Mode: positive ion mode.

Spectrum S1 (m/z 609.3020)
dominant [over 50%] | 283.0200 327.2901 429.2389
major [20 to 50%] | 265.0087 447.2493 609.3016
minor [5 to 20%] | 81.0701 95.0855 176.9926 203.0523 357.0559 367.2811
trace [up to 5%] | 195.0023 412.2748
Precursor loses C6H10O5 to 447.2493, C6H12O6 to 429.2389. Ion C26H51NaO12P+, likely [M+Na]+ of C26H51O12P; structure open. Class: Glycerophospholipids. Confidence 0.98. Observed at 10.1 min.

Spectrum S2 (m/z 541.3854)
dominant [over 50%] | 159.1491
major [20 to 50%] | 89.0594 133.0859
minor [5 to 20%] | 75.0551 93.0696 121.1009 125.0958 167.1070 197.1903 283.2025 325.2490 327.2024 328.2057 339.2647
By mass alone: 167.1070 C10H15O2+, 159.1491 C8H19N2O+, 133.0859 C6H13O3+, 125.0958 C8H13O+, 89.0594 C4H9O2+. Often a marker: 133.0859 (polyethylene glycol unit), 89.0594 (polyethylene glycol unit); isomers are possible. Tentative formulas, best first: C29H53N2O7+ (79% of fragment height). Observed at 9.7 min.

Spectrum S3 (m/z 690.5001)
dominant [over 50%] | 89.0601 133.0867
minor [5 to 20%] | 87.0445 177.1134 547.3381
Ion C33H72NO13+, likely [M+NH4]+ of C33H68O13; structure open. Class: Organooxygen compounds. A better scan would help confirm this. Confidence 0.90. Observed at 9.7 min.
Ranked candidates for C33H68O13 [M+NH4]+: 44% CCCCCCCCCOCCOCCOCCOCCOCCOCCOCCOCCOCCOCCOCCOCCO; 56% none of these

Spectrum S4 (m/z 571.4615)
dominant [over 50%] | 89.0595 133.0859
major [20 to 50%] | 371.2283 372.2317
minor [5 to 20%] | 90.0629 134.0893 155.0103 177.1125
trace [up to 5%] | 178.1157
Ion C29H64NO9+, likely [M+NH4]+ of C29H60O9; structure open. Class: Organooxygen compounds. The selected precursor is its M+1 isotope peak. Confidence 0.87. Observed at 10.2 min.

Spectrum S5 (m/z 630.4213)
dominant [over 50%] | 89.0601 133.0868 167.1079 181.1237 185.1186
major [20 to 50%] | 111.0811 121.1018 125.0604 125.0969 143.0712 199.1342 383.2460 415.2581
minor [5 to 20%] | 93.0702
By mass alone: 93.0702 C7H9+, 89.0601 C4H9O2+. Often a marker: 89.0601 (polyethylene glycol unit); isomers are possible. Observed at 9.8 min.

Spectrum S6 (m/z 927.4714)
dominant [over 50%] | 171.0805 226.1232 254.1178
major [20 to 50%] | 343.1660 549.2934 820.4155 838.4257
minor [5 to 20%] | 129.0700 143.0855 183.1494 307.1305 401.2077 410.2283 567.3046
By mass alone: 143.0855 C11H11+, 129.0700 C10H9+. Observed at 9.7 min.

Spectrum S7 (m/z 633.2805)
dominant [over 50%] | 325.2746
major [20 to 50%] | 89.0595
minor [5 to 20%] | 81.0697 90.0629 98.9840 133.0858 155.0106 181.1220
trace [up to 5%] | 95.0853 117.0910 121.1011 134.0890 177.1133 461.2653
By mass alone: 133.0858 C6H13O3+, 89.0595 C4H9O2+, 81.0697 C6H9+. Often a marker: 133.0858 (polyethylene glycol unit), 89.0595 (polyethylene glycol unit); isomers are possible. Observed at 9.3 min.

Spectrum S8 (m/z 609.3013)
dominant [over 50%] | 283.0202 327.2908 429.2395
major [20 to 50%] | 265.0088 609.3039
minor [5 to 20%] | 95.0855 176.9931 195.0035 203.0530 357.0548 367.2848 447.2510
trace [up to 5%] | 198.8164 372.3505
Ion C26H51NaO12P+, likely [M+Na]+ of C26H51O12P; structure open. Class: Glycerophospholipids. Confidence 0.97. Observed at 9.7 min.

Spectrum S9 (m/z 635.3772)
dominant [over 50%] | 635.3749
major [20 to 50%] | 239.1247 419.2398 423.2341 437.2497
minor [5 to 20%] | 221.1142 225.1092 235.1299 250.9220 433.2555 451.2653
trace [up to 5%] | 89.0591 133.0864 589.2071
Ion C33H56NaO10+, likely [M+Na]+ of C33H56O10; structure open. Confidence 0.72. Observed at 10.4 min.
Ranked candidates for C33H56O10 [M+Na]+: 13% CCOC(=O)C(C)C1CCC(CC(C)OC(=O)C(C)C2CCC(CC(C)OC(=O)C(C)C3CCC(CC(O)CC)O3)O2)O1 (in silico); 87% none of these

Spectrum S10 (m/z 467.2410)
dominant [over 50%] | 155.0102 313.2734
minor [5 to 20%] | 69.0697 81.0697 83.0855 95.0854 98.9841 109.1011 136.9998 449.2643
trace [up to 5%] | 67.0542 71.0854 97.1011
Ion C23H40KO7+, likely [M+K]+ of C23H40O7; structure open. Class: Carboxylic acids and derivatives. This ion alone may not settle the call. Confidence 0.88. Observed at 9.4 min.

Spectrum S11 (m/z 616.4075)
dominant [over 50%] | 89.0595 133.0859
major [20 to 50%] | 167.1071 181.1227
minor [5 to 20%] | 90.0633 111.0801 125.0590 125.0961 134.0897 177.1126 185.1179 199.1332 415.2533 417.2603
By mass alone: 167.1071 C10H15O2+, 133.0859 C6H13O3+, 125.0961 C8H13O+, 111.0801 C7H11O+, 89.0595 C4H9O2+. Often a marker: 133.0859 (polyethylene glycol unit), 89.0595 (polyethylene glycol unit); isomers are possible. Observed at 9.6 min.

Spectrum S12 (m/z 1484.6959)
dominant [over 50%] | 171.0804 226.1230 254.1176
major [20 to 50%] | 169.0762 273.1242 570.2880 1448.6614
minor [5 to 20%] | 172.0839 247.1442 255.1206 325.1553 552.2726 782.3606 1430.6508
Unknown. Observed at 9.3 min.

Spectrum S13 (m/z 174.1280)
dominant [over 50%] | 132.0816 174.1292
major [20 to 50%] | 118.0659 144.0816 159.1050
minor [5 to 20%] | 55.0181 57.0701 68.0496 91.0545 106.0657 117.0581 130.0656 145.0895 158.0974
Precursor loses C3H6 to 132.0816, C4H8 to 118.0659, C5H8 to 106.0657. By mass alone: 130.0656 C9H8N+, 91.0545 C7H7+, 68.0496 C4H6N+. Observed at 9.6 min.

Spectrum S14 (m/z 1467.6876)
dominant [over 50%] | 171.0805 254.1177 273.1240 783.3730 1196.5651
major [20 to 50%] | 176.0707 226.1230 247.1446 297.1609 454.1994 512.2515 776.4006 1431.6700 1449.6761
Precursor loses H2O to 1449.6761. Observed at 9.2 min.

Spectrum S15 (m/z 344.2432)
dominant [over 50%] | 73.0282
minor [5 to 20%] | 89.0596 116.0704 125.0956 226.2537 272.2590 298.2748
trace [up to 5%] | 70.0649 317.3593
Tentative composition C18H34NO5+. Confidence 0.84. Observed at 9.2 min.
Ranked candidates for C18H33NO5 [M+H]+: 13% CC(=O)C1CCC(NC(=O)CCOCCOCCOC(C)C)CC1; 7% CCOCCOCCOCCC(=O)NC1CCC(C(=O)CC)CC1; 5% CC(C)OCCOCCOCCC(=O)NC1CC(C(=O)C(C)C)C1; 75% none of these

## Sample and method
Source: Amycolatopsis japonicum
Acquired on: Orbitrap ID-X
Preparation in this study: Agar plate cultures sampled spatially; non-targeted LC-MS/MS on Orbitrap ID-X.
Run details: setting: agar plate
Project: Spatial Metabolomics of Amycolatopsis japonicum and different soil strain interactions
